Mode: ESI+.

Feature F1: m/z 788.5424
184.0765   100.0 <C12H10NO+>
788.5423   21.4 <C42H79NO10P+ precursor>
185.0780   18.4
186.0851   9.9
494.4146   7.9
283.2904   7.6
645.4838   7.4 <C36H70O7P+>
339.2294   7.2 <C16H36O5P+>
117.0591   7.1
358.3011   7.1
Annotation: Ion formula probably C42H79NO10P+. Class: Glycerophospholipids. Retention time: 8.5 min.

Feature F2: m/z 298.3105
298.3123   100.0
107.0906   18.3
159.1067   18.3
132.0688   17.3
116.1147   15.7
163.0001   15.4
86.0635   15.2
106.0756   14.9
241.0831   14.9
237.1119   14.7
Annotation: Ion formula probably C19H40NO+. Much of the strong signal is not assigned to this ion. Retention time: 9.4 min.

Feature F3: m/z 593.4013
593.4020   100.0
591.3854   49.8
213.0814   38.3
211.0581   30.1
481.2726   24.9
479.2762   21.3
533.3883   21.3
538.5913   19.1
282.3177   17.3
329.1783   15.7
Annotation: Ion formula probably C32H58NaO8+. A better scan would help confirm this. Much of the strong signal is not assigned to this ion. Retention time: 10.3 min.

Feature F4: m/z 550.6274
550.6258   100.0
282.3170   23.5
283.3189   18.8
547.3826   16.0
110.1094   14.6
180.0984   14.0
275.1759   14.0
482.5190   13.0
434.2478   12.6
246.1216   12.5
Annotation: Ion formula probably C38H80N+. Much of the strong signal is not assigned to this ion. Retention time: 11.0 min.

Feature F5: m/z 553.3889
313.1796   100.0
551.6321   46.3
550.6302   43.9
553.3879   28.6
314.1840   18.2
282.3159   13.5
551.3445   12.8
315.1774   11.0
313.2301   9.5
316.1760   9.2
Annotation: Ion formula probably C33H54NaO5+. A better scan would help confirm this. Retention time: 11.1 min.

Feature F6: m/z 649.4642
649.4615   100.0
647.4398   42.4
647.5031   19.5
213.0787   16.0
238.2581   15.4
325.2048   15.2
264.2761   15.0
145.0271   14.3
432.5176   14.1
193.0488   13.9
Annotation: Unassigned. Retention time: 11.4 min.

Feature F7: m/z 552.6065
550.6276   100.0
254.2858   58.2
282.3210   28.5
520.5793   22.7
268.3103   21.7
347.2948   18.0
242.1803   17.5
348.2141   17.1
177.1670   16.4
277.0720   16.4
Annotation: Ion formula probably C37H78NO+. Much of the strong signal is not assigned to this ion. Retention time: 11.9 min.

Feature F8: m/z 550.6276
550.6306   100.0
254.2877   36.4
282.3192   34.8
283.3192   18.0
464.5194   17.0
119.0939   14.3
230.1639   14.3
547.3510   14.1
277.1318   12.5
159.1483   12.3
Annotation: Ion formula probably C38H80N+. Much of the strong signal is not assigned to this ion. Retention time: 12.9 min.

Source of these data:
Organism or sample type: Mus musculus
MS platform: maXis
Sex: female
Method: extraction methanol-water (1:1); C18 positive ESI
Extract: methanol-water (1:1)
Health: healthy
Genotype: germ free
Project: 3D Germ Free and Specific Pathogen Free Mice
